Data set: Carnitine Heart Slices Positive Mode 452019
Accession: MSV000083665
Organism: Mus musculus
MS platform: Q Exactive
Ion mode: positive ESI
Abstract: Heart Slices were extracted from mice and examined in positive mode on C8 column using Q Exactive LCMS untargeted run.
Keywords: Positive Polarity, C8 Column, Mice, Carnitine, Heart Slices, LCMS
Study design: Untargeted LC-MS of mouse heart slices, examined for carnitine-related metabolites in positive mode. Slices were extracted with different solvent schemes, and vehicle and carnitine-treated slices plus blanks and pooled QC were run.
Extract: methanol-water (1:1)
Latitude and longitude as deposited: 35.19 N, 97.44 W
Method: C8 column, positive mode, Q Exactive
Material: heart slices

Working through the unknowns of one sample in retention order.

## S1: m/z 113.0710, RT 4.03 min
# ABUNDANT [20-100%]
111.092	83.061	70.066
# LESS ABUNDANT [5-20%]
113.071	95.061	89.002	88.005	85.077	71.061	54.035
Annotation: Losses from the precursor: CH2O to 83.061, HNCO to 70.066. Main product ions: 83.061 C4H7N2+, 70.066 C4H8N+. C5H9N2O+; most likely C5H8N2O as [M+H]+. No structure assigned.
Structure candidates for C5H8N2O [M+H]+, most likely first: 2H-pyrimidin-1-ylmethanol, OCN1C=CC=NC1 5%; 3-(2-oxoethylamino)propanenitrile, N#CCCNCC=O 5%; something else 90%

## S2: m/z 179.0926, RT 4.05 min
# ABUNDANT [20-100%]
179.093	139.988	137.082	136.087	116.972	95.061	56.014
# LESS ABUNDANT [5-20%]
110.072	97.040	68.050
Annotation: Losses from the precursor: C2H2O to 137.082, HNCO to 136.087. Peaks explained: 137.082 C6H9N4+, 136.087 C7H10N3+, 110.072 C5H8N3+, 95.061 C5H7N2+, 68.050 C4H6N+, 56.014 C2H2NO+. C8H11N4O+; most likely C8H10N4O as [M+H]+. No structure assigned.

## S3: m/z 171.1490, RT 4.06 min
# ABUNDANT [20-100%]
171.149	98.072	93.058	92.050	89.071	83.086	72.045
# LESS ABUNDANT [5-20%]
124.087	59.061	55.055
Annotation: Fragment formulas: 92.050 C6H6N+, 89.071 C3H9N2O+, 83.086 C6H11+, 72.045 C3H6NO+, 59.061 C2H7N2+, 55.055 C4H7+. C9H19N2O+; most likely C9H18N2O as [M+H]+. No structure assigned.
Structure candidates for C9H18N2O [M+H]+, most likely first: 3-Cyclohexyl-1,1-dimethylurea, CN(C)C(=O)NC1CCCCC1 35%; something else 65%

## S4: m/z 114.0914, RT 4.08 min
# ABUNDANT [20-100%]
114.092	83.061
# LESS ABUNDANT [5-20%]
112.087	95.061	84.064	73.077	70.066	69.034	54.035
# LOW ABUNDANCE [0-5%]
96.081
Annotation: Assigned ions: 96.081 C6H10N+, 70.066 C4H8N+, 69.034 C4H5O+, 54.035 C3H4N+. C6H12NO+; most likely C6H11NO as [M+H]+. No structure assigned. Much of the strong signal is not assigned to this ion.

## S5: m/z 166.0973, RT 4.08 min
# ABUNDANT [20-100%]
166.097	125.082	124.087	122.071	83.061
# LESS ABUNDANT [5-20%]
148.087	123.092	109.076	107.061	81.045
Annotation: Losses from the precursor: H2O to 148.087, C2H2O to 124.087, HNCO to 123.092. Assigned ions: 124.087 C6H10N3+, 122.071 C6H8N3+, 83.061 C4H7N2+. C8H12N3O+; most likely C8H11N3O as [M+H]+. No structure assigned.
Structure candidates for C8H11N3O [M+H]+, most likely first: N-(2,5-dimethylpyrimidin-4-yl)acetamide, CC(=O)Nc1nc(C)ncc1C (in silico) 9%; CC(=O)Nc1cnc(C)nc1C (in silico) 4%; CC(=O)Nc1nc(C)cnc1C (in silico) 4%; something else 83%

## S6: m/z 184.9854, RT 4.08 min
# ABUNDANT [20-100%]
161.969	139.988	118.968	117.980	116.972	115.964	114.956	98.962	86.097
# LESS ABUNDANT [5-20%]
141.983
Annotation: Likely inorganic or metal-containing ion.

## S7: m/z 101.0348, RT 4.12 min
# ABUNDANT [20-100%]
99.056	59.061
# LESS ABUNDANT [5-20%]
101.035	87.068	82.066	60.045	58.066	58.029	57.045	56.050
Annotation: Peaks explained: 58.029 C2H4NO+, 57.045 C2H5N2+. C3H5N2O2+; most likely C3H4N2O2 as [M+H]+. No structure assigned. Much of the strong signal is not assigned to this ion.

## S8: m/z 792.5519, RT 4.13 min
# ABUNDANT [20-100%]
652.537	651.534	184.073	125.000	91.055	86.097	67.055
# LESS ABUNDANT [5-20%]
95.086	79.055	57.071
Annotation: Losses from the precursor: C2H8NO4P to 651.534. Main product ions: 184.073 C5H15NO4P+, 86.097 C5H12N+, 67.055 C5H7+. Best ion formula, uncertain: C45H79NO8P+. Class: Glycerophospholipids.

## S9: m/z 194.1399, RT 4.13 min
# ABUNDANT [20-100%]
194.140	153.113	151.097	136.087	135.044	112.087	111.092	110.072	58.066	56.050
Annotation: Peaks explained: 136.087 C7H10N3+, 110.072 C5H8N3+. Best ion formula, uncertain: C9H16N5+.

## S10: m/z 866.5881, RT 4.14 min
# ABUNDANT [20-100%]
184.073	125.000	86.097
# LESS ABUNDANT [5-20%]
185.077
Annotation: Fragments: 184.073 C5H15NO4P+, 125.000 C2H6O4P+, 86.097 C5H12N+. A weak lead: PC 40:6;O2, C48H84NO10P, [M+H]+.

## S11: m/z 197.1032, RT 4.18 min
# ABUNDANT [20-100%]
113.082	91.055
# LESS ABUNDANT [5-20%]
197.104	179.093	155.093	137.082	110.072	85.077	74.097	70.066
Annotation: Losses from the precursor: H2O to 179.093, C2H2O to 155.093, C2H4O2 to 137.082. C8H13N4O2+; most likely C8H12N4O2 as [M+H]+. No structure assigned. This scan alone may not settle the call.

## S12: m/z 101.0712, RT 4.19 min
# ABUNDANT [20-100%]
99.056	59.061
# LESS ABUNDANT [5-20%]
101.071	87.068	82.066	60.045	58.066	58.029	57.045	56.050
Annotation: Losses from the precursor: C2H2O to 59.061, CH3NO to 56.050. Assigned ions: 60.045 C2H6NO+, 59.061 C2H7N2+, 56.050 C3H6N+. C4H9N2O+; most likely C4H8N2O as [M+H]+. No structure assigned.

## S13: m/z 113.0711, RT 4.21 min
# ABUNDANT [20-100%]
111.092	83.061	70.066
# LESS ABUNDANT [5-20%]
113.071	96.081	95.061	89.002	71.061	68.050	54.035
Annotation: Losses from the precursor: CH2O to 83.061, C2H2O to 71.061, HNCO to 70.066. Peaks explained: 83.061 C4H7N2+, 71.061 C3H7N2+, 70.066 C4H8N+, 54.035 C3H4N+. C5H9N2O+; most likely C5H8N2O as [M+H]+. No structure assigned.
Structure candidates for C5H8N2O [M+H]+, most likely first: 2H-pyrimidin-1-ylmethanol, OCN1C=CC=NC1 5%; 3-(2-oxoethylamino)propanenitrile, N#CCCNCC=O 5%; something else 90%

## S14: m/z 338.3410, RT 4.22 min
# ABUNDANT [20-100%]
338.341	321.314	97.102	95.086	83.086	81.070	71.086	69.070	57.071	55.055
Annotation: Main product ions: 97.102 C7H13+, 83.086 C6H11+, 69.070 C5H9+, 57.071 C4H9+. C22H44NO+; most likely C22H43NO as [M+H]+. No structure assigned.

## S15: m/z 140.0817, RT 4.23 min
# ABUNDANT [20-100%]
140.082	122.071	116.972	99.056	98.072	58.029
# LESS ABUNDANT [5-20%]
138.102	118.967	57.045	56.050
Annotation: Losses from the precursor: H2O to 122.071, C2H2O to 98.072. Assigned ions: 122.071 C6H8N3+, 99.056 C4H7N2O+, 98.072 C4H8N3+, 58.029 C2H4NO+. C6H10N3O+; most likely C6H9N3O as [M+H]+. No structure assigned.
